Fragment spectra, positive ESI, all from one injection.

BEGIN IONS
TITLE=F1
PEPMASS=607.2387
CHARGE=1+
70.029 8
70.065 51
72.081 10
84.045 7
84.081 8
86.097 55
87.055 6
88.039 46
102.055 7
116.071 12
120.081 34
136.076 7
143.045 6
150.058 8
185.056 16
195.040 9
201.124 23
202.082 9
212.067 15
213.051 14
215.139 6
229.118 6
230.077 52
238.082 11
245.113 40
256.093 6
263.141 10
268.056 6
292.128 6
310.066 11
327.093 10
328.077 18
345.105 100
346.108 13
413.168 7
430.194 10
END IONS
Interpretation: Fragments with one fitting formula: 143.045 C5H7N2O3+, 116.071 C5H10NO2+, 102.055 C4H8NO2+, 88.039 C3H6NO2+, 87.055 C3H7N2O+, 86.097 C5H12N+, 84.081 C5H10N+, 84.045 C4H6NO+, 72.081 C4H10N+, 70.065 C4H8N+, 70.029 C3H4NO+. Commonly read as 86.097 (leucine or isoleucine immonium), 70.065 (proline immonium), though other structures fit. Retention time: 1.9 min.

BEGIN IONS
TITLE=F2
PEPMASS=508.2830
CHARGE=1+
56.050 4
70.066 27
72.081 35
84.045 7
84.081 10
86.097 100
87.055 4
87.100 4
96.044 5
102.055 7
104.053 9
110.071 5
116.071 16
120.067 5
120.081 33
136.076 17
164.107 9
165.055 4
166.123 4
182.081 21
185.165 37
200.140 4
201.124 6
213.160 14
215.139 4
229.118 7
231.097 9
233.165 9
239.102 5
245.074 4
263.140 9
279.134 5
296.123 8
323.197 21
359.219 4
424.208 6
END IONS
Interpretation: Fragments with one fitting formula: 116.071 C5H10NO2+, 102.055 C4H8NO2+, 86.097 C5H12N+, 84.081 C5H10N+, 84.045 C4H6NO+, 72.081 C4H10N+, 70.066 C4H8N+. Commonly read as 86.097 (leucine or isoleucine immonium), 70.066 (proline immonium), though other structures fit. Retention time: 1.9 min.

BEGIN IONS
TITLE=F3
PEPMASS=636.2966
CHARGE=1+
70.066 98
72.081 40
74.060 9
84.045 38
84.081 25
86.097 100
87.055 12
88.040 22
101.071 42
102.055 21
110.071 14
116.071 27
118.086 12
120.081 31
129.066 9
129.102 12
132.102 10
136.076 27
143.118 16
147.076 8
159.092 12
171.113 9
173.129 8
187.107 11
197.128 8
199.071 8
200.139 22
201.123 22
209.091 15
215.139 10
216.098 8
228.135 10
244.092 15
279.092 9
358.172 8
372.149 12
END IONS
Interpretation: Ion formula probably C26H43N7NaO10+. Another ion of the same compound would help confirm this. Estimated probability 0.71. Retention time: 2.1 min.
Peak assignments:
- 70.066 = C4H8N+
- 72.081 = C4H10N+
- 74.060 = C3H8NO+
- 84.045 = C4H6NO+
- 84.081 = C5H10N+
- 86.097 = C5H12N+
- 87.055 = C3H7N2O+
- 88.040 = C3H6NO2+
- 101.071 = C4H9N2O+
- 102.055 = C4H8NO2+
- 110.071 = C5H8N3+
- 116.071 = C5H10NO2+
- 118.086 = C5H12NO2+
- 129.066 = C5H9N2O2+
- 129.102 = C6H13N2O+
- 132.102 = C6H14NO2+
- 136.076 = C8H10NO+
- 143.118 = C7H15N2O+
- 147.076 = C5H11N2O3+
- 159.092 = C10H11N2+
- 171.113 = C8H15N2O2+
- 173.129 = C8H17N2O2+
- 187.107 = C8H15N2O3+
- 197.128 = C10H17N2O2+
- 200.139 = C9H18N3O2+
- 201.123 = C9H17N2O3+
- 209.091 = C10H13N2O3+
- 215.139 = C10H19N2O3+

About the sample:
Organism or sample type: Mus musculus
MS platform: Q Exactive
Study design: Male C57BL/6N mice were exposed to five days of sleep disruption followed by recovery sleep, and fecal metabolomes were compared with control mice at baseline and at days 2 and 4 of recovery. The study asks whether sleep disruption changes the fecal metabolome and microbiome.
Method: C18 UHPLC, Q Exactive, positive mode
Strain: C57BL/6N
Material: feces
Dataset: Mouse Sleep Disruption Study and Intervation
